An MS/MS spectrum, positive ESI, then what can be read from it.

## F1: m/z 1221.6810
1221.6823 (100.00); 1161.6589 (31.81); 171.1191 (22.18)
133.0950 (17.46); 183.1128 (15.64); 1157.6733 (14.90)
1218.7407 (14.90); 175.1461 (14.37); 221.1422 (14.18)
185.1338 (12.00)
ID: Mass differences fit C2H4O2 to 1161.6589. Retention 470 s.

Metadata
Organism or sample type: Homo sapiens
MS platform: maXis
Preparation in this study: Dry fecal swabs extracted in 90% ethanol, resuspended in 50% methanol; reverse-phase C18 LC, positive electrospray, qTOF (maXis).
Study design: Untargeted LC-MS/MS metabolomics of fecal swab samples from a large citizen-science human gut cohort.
Extract: 90% ethanol, resuspended in 50% methanol
Material: feces
Study: AmericanGut3K dataset
